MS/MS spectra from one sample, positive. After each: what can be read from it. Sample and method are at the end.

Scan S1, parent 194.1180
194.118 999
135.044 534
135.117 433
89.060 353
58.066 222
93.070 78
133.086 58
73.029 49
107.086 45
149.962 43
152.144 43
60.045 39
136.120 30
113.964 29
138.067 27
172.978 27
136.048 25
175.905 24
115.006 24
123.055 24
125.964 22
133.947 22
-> Tentative composition C11H16NO2+. Eluted at 376 s.
Fragment ions: 194.118 C11H16NO2+ precursor; 135.117 C10H15+; 135.044 C8H7O2+; 107.086 C8H11+; 93.070 C7H9+; 73.029 C3H5O2+; 60.045 C2H6NO+; 58.066 C3H8N+
Candidates, with the chance of each: (3-carboxyphenyl)methyl-trimethylazanium, C[N+](C)(C)Cc1cccc(C(=O)O)c1 as [M]+: 0.30; (4-carboxyphenyl)methyl-trimethylazanium, C[N+](C)(C)Cc1ccc(C(=O)O)cc1 as [M]+: 0.17; 1,3-Benzodioxolylbutanamine, CCC(N)Cc1ccc2c(c1)OCO2 as [M+H]+: 0.07; not listed: 0.46

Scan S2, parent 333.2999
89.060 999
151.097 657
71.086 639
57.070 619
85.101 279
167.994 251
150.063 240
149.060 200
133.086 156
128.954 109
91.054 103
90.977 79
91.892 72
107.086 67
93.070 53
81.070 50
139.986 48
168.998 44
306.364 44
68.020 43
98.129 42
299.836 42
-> [M+H]+ of C19H40O4; a weak lead is 2-[2-(2-tridecoxyethoxy)ethoxy]ethanol, CCCCCCCCCCCCCOCCOCCOCCO or something close to it. Eluted at 371 s.
Fragment ions: 151.097 C6H15O4+; 107.086 C8H11+; 93.070 C7H9+; 91.054 C7H7+; 85.101 C6H13+; 81.070 C6H9+; 71.086 C5H11+; 57.070 C4H9+
Candidates for C19H40O4 [M+H]+, with the chance of each: 2-[2-(2-tridecoxyethoxy)ethoxy]ethanol, CCCCCCCCCCCCCOCCOCCOCCO: 0.62; not listed: 0.38

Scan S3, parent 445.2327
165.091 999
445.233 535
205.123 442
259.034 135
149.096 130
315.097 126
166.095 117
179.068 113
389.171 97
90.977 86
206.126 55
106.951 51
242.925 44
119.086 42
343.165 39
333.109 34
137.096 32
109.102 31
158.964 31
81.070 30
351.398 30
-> Ion C20H39NaO7P+, likely [M+Na]+ of C20H39O7P; structure open. Eluted at 371 s.
Fragment ions: 445.233 C20H39NaO7P+ precursor; 389.171 C16H31NaO7P+; 315.097 C12H21NaO6P+; 259.034 C8H13NaO6P+; 205.123 C13H17O2+; 179.068 C8H12NaO3+; 165.091 C10H13O2+; 149.096 C10H13O+; 119.086 C9H11+
Candidates for C20H39O7P [M+Na]+, with the chance of each: dibutyl 2-dibutoxyphosphorylbutanedioate, CCCCOC(=O)CC(C(=O)OCCCC)P(=O)(OCCCC)OCCCC: 0.34; CC(C)COC(=O)CC(C(=O)OCC(C)C)P(=O)(OCC(C)C)OCC(C)C (in silico): 0.04; not listed: 0.62

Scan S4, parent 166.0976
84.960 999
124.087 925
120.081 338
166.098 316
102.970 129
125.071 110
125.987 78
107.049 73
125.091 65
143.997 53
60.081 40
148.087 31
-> Ion C8H12N3O+, likely [M+H]+ of C8H11N3O; structure open. Eluted at 378 s.

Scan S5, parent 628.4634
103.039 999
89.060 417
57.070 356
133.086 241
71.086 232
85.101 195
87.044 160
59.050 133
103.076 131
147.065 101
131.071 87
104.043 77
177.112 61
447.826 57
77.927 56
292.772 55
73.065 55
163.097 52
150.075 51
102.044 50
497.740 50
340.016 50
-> [M+NH4]+ of C31H62O11; a weak lead is CCCCCCCCCCCCCOCCOCCOCCOCCOCCOCCOCCOCCOCC(=O)O or something close to it. Likely class: Carboxylic acids and derivatives. Eluted at 367 s.
Fragment ions: 177.112 C8H17O4+; 163.097 C7H15O4+; 147.065 C6H11O4+; 133.086 C6H13O3+; 131.071 C6H11O3+; 103.076 C5H11O2+; 103.039 C4H7O3+; 89.060 C4H9O2+; 87.044 C4H7O2+; 85.101 C6H13+; 73.065 C4H9O+; 71.086 C5H11+; 59.050 C3H7O+; 57.070 C4H9+
Candidates for C31H62O11 [M+NH4]+, with the chance of each: CCCCCCCCCCCCCOCCOCCOCCOCCOCCOCCOCCOCCOCC(=O)O: 0.57; not listed: 0.43

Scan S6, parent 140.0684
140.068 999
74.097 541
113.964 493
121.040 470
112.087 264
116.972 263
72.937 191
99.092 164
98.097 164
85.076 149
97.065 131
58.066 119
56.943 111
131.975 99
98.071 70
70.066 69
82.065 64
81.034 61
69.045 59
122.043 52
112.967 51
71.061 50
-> Small ions: 98.071 C4H8N3+, 71.061 C3H7N2+, 70.066 C4H8N+, 69.045 C3H5N2+, 58.066 C3H8N+. Eluted at 376 s.

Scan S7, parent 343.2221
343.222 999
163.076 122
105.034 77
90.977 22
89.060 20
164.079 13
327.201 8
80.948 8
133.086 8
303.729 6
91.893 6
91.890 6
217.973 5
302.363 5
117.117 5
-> Tentative formulas, best first: C17H31N2O5+ 0.14. Small ions: 133.086 C6H13O3+, 89.060 C4H9O2+. Often a marker: 89.060 (polyethylene glycol unit); isomers are possible. Eluted at 368 s.

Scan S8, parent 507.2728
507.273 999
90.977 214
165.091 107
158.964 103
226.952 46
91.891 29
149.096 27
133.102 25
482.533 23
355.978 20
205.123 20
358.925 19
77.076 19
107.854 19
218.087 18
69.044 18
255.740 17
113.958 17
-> The ion is C29H40NaO6+. Another ion of the same compound would help confirm this. Eluted at 378 s.

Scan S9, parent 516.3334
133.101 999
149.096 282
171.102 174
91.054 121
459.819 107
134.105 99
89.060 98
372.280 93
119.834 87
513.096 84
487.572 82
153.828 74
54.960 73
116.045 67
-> Tentative composition C30H46NO6+. A better scan would help confirm this. Eluted at 379 s.
Fragment ions: 171.102 C9H15O3+; 149.096 C10H13O+; 133.101 C10H13+; 91.054 C7H7+

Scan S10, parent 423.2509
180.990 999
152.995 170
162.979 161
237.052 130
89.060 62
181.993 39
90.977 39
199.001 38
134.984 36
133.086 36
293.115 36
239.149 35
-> [M+H]+ of C20H39O7P; best candidate, uncertain: dibutyl 2-dibutoxyphosphorylbutanedioate, CCCCOC(=O)CC(C(=O)OCCCC)P(=O)(OCCCC)OCCCC. Likely class: Organic phosphonic acids and derivatives. Eluted at 371 s.
Fragment ions: 237.052 C8H14O6P+; 180.990 C4H6O6P+; 162.979 C4H4O5P+; 152.995 C3H6O5P+; 89.060 C4H9O2+
Candidates for C20H39O7P [M+H]+, with the chance of each: dibutyl 2-dibutoxyphosphorylbutanedioate, CCCCOC(=O)CC(C(=O)OCCCC)P(=O)(OCCCC)OCCCC: 0.62; not listed: 0.38

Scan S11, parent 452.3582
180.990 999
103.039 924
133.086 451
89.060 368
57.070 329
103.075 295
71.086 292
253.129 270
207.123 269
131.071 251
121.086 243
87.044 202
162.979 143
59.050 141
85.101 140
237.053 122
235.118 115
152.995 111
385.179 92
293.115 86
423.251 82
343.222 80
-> Ion C23H50NO7+, likely [M+NH4]+ of C23H46O7; structure open. Likely class: Carboxylic acids and derivatives. Eluted at 370 s.
Fragment ions: 253.129 C10H21O7+; 235.118 C10H19O6+; 207.123 C9H19O5+; 133.086 C6H13O3+; 131.071 C6H11O3+; 121.086 C5H13O3+; 103.075 C5H11O2+; 103.039 C4H7O3+; 89.060 C4H9O2+; 87.044 C4H7O2+; 85.101 C6H13+; 71.086 C5H11+; 59.050 C3H7O+; 57.070 C4H9+
Candidates for C23H46O7 [M+NH4]+, with the chance of each: CCCCCCCCCCCCCOCCOCCOCCOCCOCC(=O)O: 0.30; CCCCCCCCCCCCCOC(=O)COCCOCCOCCOCCO: 0.18; not listed: 0.52

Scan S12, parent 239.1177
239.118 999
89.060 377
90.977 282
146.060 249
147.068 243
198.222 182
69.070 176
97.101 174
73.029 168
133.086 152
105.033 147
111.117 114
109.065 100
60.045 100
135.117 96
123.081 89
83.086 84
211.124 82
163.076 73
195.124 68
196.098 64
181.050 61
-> Tentative composition C15H15N2O+. This spectrum alone may not be enough to confirm it. Eluted at 375 s.

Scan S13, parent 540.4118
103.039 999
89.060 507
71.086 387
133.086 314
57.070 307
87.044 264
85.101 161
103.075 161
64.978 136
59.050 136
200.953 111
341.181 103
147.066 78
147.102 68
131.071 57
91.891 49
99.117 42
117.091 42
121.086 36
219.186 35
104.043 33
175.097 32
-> [M+NH4]+ of C27H54O9; a weak lead is CCCCCCCCCCCCCOCCOCCOCCOCCOCCOCCOCC(=O)O or something close to it. Eluted at 368 s.
Fragment ions: 341.181 C14H29O9+; 147.102 C7H15O3+; 147.066 C6H11O4+; 133.086 C6H13O3+; 131.071 C6H11O3+; 117.091 C6H13O2+; 103.075 C5H11O2+; 103.039 C4H7O3+; 99.117 C7H15+; 89.060 C4H9O2+; 87.044 C4H7O2+; 85.101 C6H13+; 71.086 C5H11+; 59.050 C3H7O+; 57.070 C4H9+
Candidates for C27H54O9 [M+NH4]+, with the chance of each: CCCCCCCCCCCCCOCCOCCOCCOCCOCCOCCOCC(=O)O: 0.65; not listed: 0.35

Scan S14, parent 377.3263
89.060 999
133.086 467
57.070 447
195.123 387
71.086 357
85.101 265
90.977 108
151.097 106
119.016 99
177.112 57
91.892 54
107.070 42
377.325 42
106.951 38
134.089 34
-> [M+H]+ of C21H44O5; a weak lead is 2-[2-[2-(2-tridecoxyethoxy)ethoxy]ethoxy]ethanol, CCCCCCCCCCCCCOCCOCCOCCOCCO or something close to it. Eluted at 374 s.
Fragment ions: 377.325 C21H45O5+ precursor; 195.123 C8H19O5+; 151.097 C6H15O4+; 107.070 C4H11O3+; 85.101 C6H13+; 71.086 C5H11+; 57.070 C4H9+
Candidates for C21H44O5 [M+H]+, with the chance of each: 2-[2-[2-(2-tridecoxyethoxy)ethoxy]ethoxy]ethanol, CCCCCCCCCCCCCOCCOCCOCCOCCO: 0.57; not listed: 0.43

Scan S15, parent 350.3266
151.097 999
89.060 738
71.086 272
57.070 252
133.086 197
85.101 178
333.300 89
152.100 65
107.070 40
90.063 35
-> [M+NH4]+ of C19H40O4; a weak lead is 2-[2-(2-tridecoxyethoxy)ethoxy]ethanol, CCCCCCCCCCCCCOCCOCCOCCO or something close to it. Likely class: Organooxygen compounds. Eluted at 374 s.
Fragment ions: 333.300 C19H41O4+; 151.097 C6H15O4+; 85.101 C6H13+; 71.086 C5H11+; 57.070 C4H9+
Candidates for C19H40O4 [M+NH4]+, with the chance of each: 2-[2-(2-tridecoxyethoxy)ethoxy]ethanol, CCCCCCCCCCCCCOCCOCCOCCO: 0.59; 2-[2-[2-(11-methyldodecoxy)ethoxy]ethoxy]ethanol, CC(C)CCCCCCCCCCOCCOCCOCCO: 0.07; not listed: 0.34

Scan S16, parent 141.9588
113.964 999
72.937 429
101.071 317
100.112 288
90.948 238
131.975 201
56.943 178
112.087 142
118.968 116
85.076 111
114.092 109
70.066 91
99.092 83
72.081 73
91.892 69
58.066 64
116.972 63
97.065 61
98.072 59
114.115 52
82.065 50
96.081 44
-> Reads as iron adduct ion (FeC3H4NO2+). A better scan would help confirm this. Eluted at 373 s.

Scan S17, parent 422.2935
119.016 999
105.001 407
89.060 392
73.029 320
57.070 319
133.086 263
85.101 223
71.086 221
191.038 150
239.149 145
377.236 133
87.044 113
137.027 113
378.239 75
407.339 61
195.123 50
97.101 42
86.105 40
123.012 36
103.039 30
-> Ion C21H44NO5S+, likely [M+NH4]+ of C21H40O5S; structure open. Likely class: Carboxylic acids and derivatives. Eluted at 366 s.
Fragment ions: 377.236 C19H37O5S+; 195.123 C8H19O5+; 191.038 C7H11O4S+; 137.027 C4H9O3S+; 119.016 C4H7O2S+; 105.001 C3H5O2S+; 97.101 C7H13+; 87.044 C4H7O2+; 85.101 C6H13+; 73.029 C3H5O2+; 71.086 C5H11+; 57.070 C4H9+

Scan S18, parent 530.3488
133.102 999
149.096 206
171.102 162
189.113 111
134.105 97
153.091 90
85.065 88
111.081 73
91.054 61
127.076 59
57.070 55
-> Ion C31H48NO6+, likely [M+NH4]+ of C31H44O6; structure open. Likely class: Benzene and substituted derivatives. Eluted at 378 s.
Fragment ions: 189.113 C9H17O4+; 171.102 C9H15O3+; 153.091 C9H13O2+; 149.096 C10H13O+; 133.102 C10H13+; 127.076 C7H11O2+; 111.081 C7H11O+; 91.054 C7H7+; 85.065 C5H9O+; 57.070 C4H9+

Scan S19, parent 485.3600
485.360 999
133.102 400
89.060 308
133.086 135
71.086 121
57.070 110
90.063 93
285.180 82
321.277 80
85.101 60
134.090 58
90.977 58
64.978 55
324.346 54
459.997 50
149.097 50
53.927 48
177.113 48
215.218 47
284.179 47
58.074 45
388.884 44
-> Ion C29H50NaO4+, likely [M+Na]+ of C29H50O4; structure open. Another ion of the same compound would help confirm this. Eluted at 374 s.
Fragment ions: 485.360 C29H50NaO4+ precursor; 321.277 C19H38NaO2+; 149.097 C10H13O+; 133.102 C10H13+; 85.101 C6H13+; 71.086 C5H11+; 57.070 C4H9+

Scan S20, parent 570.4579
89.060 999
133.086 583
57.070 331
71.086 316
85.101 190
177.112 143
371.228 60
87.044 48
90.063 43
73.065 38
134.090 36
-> [M+NH4]+ of C29H60O9; a weak lead is CCCCCCCCCCCCCOCCOCCOCCOCCOCCOCCOCCOCCO or something close to it. Likely class: Organooxygen compounds. Eluted at 368 s.
Fragment ions: 371.228 C16H35O9+; 177.112 C8H17O4+; 133.086 C6H13O3+; 89.060 C4H9O2+; 87.044 C4H7O2+; 85.101 C6H13+; 71.086 C5H11+; 57.070 C4H9+
Candidates for C29H60O9 [M+NH4]+, with the chance of each: CCCCCCCCCCCCCOCCOCCOCCOCCOCCOCCOCCOCCO: 0.41; CC(C)CCCCCCCCCCOCCOCCOCCOCCOCCOCCOCCOCCO: 0.10; not listed: 0.49

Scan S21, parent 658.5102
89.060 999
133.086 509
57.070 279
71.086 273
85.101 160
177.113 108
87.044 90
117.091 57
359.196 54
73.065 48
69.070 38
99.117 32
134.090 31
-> [M+NH4]+ of C33H68O11; a weak lead is C13-Alcohol-10-ethoxylate, CCCCCCCCCCCCCOCCOCCOCCOCCOCCOCCOCCOCCOCCOCCO or something close to it. Likely class: Organooxygen compounds. Eluted at 367 s.
Fragment ions: 177.113 C8H17O4+; 133.086 C6H13O3+; 117.091 C6H13O2+; 89.060 C4H9O2+; 87.044 C4H7O2+; 85.101 C6H13+; 73.065 C4H9O+; 71.086 C5H11+; 57.070 C4H9+
Candidates for C33H68O11 [M+NH4]+, with the chance of each: C13-Alcohol-10-ethoxylate, CCCCCCCCCCCCCOCCOCCOCCOCCOCCOCCOCCOCCOCCOCCO: 0.38; CC(C)CCCCCCCCCCOCCOCCOCCOCCOCCOCCOCCOCCOCCOCCO: 0.04; not listed: 0.58

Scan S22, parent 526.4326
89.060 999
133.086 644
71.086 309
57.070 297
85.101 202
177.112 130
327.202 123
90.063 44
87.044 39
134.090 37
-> [M+NH4]+ of C27H56O8; a weak lead is CCCCCCCCCCCCCOCCOCCOCCOCCOCCOCCOCCO or something close to it. Likely class: Organooxygen compounds. Eluted at 370 s.
Fragment ions: 327.202 C14H31O8+; 85.101 C6H13+; 71.086 C5H11+; 57.070 C4H9+
Candidates for C27H56O8 [M+NH4]+, with the chance of each: CCCCCCCCCCCCCOCCOCCOCCOCCOCCOCCOCCO: 0.69; CC(C)CCCCCCCCCCOCCOCCOCCOCCOCCOCCOCCO: 0.04; not listed: 0.27

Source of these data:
Sample origin: Homo sapiens
Acquired on: Q Exactive
Study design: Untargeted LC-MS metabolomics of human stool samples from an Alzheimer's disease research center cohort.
Material: stool
Dataset: U19 Stanford ADRC Samples
